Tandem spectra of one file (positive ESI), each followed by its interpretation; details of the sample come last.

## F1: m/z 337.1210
Dominant, above 60% of base peak | 337.1217
Minor, 5-25% | 125.0160 [C7H6Cl+] 127.0123
Trace, below 5% | 87.0453 91.0546 [C7H7+] 95.0520 123.1192 126.0201 129.0731 151.0320 163.0313 175.1367 175.9901 192.0408 194.0518 221.0735 243.0755 270.1517 283.1368 287.0656 289.3422 294.1194 294.9161 301.8239 308.9198 312.9303 317.0858 320.8092 325.0998 327.9837 329.8809 335.1186
Tentatively Fenbuconazole, N#CC(CCc1ccc(Cl)cc1)(Cn1cncn1)c1ccccc1 (C19H17ClN4, [M+H]+). This scan alone may not settle the call. RT 6.3 min.
Chance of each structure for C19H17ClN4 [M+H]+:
Fenbuconazole, N#CC(CCc1ccc(Cl)cc1)(Cn1cncn1)c1ccccc1: 0.50
none of these: 0.50

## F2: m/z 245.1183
Dominant, above 60% of base peak | 189.0548 [C11H9O3+] 245.1161 [precursor]
Minor, 5-25% | 131.0502 [C9H7O+] 159.0430 [C10H7O2+] 160.0432 190.0405 203.0705 [C12H11O3+] 211.9363 218.0490 229.0879
Trace, below 5% | 124.0849 128.0676 133.0695 134.0384 151.1506 155.0856 160.0882 167.0831 168.0568 188.0428 194.1130 195.0573 201.0720 204.0546 224.0167 224.1084 227.9565 232.0630 233.0531 243.2901
Tentatively Osthole, COc1ccc2ccc(=O)oc2c1CC=C(C)C (C15H16O3, [M+H]+). RT 6.3 min.
Chance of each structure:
Osthole, COc1ccc2ccc(=O)oc2c1CC=C(C)C as [M+H]+: 0.57
7-methoxy-8-pent-2-enylchromen-2-one, CCC=CCc1c(OC)ccc2ccc(=O)oc12 as [M+H]+: 0.05
Osthol, COc1ccc2ccc(=O)oc2c1CCC(C)(C)O as [M+H-H2O]+: 0.03
none of these: 0.35

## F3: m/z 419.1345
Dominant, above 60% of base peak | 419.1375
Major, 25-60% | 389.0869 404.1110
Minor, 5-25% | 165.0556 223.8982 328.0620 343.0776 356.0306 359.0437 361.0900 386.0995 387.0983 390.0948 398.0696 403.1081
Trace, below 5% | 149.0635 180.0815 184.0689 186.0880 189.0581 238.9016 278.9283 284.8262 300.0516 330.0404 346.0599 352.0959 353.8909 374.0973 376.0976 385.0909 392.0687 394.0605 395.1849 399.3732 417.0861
Candidate ion formulas, none certain: C20H21F2N4O2S+ (71% of fragment height). The first would be C20H20F2N4O2S as [M+H]+. Assuming C20H21F2N4O2S+: main product ions: 389.0869 C18H15F2N4O2S+, 385.0909 C19H15F2N4OS+, 361.0900 C17H15F2N4OS+, 330.0404 C17H10F2NO2S+, 328.0620 C18H12F2NOS+. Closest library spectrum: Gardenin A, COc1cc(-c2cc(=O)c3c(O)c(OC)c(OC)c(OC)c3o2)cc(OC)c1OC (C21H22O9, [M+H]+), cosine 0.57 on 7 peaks; too weak to name it. RT 6.3 min.

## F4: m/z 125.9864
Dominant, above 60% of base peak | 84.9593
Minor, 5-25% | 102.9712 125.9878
Probably not a sample metabolite as such: calcium adduct ion, CaC3H4NO2+. This scan alone may not settle the call. RT 6.3 min.

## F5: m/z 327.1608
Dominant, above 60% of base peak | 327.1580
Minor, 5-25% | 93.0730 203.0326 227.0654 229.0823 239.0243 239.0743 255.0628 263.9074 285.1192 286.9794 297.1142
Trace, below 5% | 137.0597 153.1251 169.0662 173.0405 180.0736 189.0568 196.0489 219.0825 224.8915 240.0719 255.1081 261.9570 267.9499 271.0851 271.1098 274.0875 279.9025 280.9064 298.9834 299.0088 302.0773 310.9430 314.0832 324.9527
Composition C20H23O4+; not identified further. This scan alone may not settle the call. RT 6.4 min.

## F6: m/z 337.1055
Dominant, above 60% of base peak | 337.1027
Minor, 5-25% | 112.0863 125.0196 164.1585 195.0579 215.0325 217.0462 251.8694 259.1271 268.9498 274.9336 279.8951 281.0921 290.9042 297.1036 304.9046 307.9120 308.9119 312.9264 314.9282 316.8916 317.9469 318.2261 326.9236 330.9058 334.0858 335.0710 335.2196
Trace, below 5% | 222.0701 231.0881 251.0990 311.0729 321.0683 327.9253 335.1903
Composition C18H18NaO5+; not identified further. This ion alone may not settle the call. RT 6.4 min.

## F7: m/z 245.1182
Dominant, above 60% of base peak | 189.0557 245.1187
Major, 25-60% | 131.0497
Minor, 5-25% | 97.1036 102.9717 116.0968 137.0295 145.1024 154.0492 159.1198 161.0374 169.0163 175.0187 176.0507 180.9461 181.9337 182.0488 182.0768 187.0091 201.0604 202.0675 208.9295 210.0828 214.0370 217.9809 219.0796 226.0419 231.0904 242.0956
Tentatively Osthole, COc1ccc2ccc(=O)oc2c1CC=C(C)C (C15H16O3, [M+H]+). RT 6.4 min.

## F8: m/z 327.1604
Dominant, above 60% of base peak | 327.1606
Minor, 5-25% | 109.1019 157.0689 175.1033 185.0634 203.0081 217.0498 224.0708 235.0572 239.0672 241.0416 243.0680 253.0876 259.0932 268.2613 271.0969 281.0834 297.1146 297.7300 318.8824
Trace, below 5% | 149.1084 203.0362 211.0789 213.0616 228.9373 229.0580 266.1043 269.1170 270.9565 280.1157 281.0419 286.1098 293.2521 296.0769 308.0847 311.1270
Ion formula probably C20H23O4+. This scan alone may not settle the call. RT 6.4 min.

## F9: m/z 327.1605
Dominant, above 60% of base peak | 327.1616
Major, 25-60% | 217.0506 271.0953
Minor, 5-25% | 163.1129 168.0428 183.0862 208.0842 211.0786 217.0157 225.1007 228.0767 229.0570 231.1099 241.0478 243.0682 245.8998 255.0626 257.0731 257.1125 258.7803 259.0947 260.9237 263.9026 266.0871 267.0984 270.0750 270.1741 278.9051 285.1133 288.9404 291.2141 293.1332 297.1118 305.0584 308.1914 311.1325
Ion formula probably C20H23O4+. RT 6.5 min.

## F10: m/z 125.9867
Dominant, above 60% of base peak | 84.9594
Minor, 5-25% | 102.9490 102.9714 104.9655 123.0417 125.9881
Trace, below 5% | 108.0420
Probably not a sample metabolite as such: calcium adduct ion, CaC3H4NO2+. RT 6.6 min.

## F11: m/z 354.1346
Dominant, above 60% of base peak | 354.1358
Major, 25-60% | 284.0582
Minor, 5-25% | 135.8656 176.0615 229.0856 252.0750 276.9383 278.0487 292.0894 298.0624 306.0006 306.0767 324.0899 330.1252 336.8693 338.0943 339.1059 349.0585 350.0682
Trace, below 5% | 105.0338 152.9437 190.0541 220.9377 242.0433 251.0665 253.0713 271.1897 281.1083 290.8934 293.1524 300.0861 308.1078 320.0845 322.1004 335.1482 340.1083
Ion formula probably C20H20NO5+. This scan alone may not settle the call. RT 6.6 min.

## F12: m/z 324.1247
Dominant, above 60% of base peak | 324.1230 [precursor]
Major, 25-60% | 294.0772 [C17H12NO4+]
Minor, 5-25% | 281.0848
Trace, below 5% | 81.0759 175.0327 187.0007 198.0718 211.0796 216.0698 217.0482 [C12H9O4+] 225.0814 231.0662 [C13H11O4+] 239.0733 242.0841 244.0585 [C13H10NO4+] 250.0795 259.1000 268.0642 269.0725 269.1187 [C17H17O3+] 271.0962 [C16H15O4+] 271.9160 282.0323 282.0824 285.9051 290.9052 291.0934 292.0965 [C18H14NO3+] 293.0645 295.0798 299.0904 300.9186 306.0556 308.9109 309.0988 310.9211
Composition C19H18NO4+; not identified further. This scan alone may not settle the call. RT 6.6 min.

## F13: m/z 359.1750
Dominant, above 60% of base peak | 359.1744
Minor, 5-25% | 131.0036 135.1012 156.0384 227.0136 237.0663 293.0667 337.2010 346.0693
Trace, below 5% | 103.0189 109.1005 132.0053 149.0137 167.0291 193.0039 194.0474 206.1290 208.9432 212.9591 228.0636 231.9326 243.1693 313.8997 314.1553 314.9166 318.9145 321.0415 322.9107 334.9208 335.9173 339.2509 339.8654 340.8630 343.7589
Mass differences fit CH3NO to 314.1553. Fragments with one fitting formula: 135.1012 C6H15O3+. RT 6.7 min.

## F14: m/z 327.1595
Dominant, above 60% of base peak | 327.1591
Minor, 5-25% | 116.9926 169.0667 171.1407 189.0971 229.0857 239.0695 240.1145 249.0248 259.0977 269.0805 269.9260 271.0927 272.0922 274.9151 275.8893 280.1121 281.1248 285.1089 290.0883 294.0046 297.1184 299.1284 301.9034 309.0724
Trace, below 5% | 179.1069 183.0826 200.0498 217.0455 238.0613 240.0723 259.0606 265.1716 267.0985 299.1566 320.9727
Likely formula C20H22O4 ([M+H]+, ion C20H23O4+). RT 6.7 min.

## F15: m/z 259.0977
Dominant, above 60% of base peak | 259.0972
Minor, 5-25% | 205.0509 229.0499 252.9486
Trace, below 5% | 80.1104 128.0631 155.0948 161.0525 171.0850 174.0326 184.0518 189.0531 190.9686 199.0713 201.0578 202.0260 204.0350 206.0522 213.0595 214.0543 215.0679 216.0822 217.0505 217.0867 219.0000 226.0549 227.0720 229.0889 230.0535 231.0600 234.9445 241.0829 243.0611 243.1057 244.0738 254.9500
Composition C15H15O4+; not identified further. RT 6.7 min.

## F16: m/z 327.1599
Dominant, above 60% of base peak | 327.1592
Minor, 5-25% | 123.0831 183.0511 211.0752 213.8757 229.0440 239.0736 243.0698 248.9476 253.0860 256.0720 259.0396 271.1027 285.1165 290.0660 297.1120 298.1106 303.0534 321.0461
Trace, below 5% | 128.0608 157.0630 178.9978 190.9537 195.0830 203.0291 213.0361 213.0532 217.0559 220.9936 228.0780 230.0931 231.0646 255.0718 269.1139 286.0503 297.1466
Likely formula C20H22O4 ([M+H]+, ion C20H23O4+). RT 6.7 min.

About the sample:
Organism: Citrus sinensis
MS platform: maXis 4G
Preparation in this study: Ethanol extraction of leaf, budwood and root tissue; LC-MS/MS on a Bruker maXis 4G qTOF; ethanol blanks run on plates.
Sample: material: Leaf; strain: Hamlin scion; setting: orchard grove; extract: ethanol; disease rating: 3; genotype: rootstock Swingle
Title: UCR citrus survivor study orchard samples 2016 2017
